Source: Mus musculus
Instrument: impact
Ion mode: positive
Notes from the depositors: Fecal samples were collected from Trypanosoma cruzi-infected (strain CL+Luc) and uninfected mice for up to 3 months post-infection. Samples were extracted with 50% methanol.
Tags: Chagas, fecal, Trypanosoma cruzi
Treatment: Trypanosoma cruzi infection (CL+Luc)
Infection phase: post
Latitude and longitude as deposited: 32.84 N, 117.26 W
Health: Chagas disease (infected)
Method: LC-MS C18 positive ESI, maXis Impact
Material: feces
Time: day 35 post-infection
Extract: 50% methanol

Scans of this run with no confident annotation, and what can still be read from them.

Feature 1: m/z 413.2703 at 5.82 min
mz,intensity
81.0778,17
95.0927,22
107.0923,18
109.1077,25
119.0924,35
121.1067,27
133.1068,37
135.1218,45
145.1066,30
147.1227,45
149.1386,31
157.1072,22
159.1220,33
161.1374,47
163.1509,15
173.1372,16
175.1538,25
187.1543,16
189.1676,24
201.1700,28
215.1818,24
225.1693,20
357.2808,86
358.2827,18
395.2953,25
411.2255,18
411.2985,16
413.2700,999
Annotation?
C24H38NaO4+; most likely C24H38O4 as [M+Na]+. No structure assigned.

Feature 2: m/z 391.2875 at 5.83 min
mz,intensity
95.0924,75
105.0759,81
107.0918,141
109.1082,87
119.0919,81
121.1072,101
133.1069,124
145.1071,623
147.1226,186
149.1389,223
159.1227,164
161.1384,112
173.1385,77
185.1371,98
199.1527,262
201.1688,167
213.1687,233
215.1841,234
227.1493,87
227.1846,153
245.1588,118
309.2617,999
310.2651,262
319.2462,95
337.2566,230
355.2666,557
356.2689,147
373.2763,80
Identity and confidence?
Neutral losses: 2 H2O to 355.2666, 3 H2O to 337.2566. Ion formula C24H39O4+; adduct and structure open. This scan alone may not settle the call. Much of the strong signal is not assigned to this ion.

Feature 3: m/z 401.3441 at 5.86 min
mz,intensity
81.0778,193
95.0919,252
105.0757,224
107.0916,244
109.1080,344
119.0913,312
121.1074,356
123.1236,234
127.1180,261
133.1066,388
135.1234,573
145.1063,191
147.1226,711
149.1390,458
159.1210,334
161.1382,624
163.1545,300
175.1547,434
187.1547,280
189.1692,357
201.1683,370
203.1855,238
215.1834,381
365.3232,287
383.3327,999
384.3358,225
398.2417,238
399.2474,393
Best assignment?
Neutral losses: H2O to 383.3327, 2 H2O to 365.3232. Assigned ions: 383.3327 C27H43O+, 365.3232 C27H41+. Ion formula C27H45O2+; adduct and structure open. Much of the strong signal is not assigned to this ion.

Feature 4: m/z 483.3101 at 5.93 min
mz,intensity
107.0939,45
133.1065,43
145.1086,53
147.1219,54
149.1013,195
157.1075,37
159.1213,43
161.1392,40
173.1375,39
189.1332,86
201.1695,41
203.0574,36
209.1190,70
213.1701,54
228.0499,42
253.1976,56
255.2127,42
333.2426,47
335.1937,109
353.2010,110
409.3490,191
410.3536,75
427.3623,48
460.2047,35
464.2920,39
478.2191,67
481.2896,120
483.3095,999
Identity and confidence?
By mass alone: 161.1392 C6H17N4O+.

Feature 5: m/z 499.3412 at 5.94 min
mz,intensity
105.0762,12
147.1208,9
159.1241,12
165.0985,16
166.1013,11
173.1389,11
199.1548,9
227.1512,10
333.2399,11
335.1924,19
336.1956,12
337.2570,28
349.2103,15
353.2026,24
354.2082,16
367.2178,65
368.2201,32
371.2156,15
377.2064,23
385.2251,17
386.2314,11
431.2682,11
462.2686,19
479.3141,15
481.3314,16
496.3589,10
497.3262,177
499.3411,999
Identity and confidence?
Ion formula probably C29H48NaO5+. This scan alone may not settle the call.

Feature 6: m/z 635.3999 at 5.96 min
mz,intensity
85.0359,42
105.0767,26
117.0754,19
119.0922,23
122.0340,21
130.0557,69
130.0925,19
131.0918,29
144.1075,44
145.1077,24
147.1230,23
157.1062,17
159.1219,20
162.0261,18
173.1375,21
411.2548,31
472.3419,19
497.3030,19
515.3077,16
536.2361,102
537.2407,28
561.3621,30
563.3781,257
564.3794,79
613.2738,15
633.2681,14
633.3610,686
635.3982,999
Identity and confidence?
Ion formula probably C30H60NaO12+. Another ion of the same compound would help confirm this.

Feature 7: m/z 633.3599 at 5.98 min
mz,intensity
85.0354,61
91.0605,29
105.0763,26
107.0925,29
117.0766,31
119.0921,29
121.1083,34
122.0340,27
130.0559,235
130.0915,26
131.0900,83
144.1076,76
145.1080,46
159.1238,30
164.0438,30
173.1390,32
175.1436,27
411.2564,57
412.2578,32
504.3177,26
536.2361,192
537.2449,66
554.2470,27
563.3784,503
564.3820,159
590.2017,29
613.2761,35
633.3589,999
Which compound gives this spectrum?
By mass alone: 159.1238 C6H15N4O+, 145.1080 C5H13N4O+.

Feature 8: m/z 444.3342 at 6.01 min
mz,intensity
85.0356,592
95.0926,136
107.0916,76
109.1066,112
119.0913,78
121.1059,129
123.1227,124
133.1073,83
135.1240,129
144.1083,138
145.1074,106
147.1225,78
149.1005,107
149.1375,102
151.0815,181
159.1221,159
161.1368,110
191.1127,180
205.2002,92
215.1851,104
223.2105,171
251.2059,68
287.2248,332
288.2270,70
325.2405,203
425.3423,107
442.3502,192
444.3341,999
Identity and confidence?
Assigned ions: 325.2405 C19H33O4+, 287.2248 C16H31O4+. Ion formula probably C24H46NO6+.
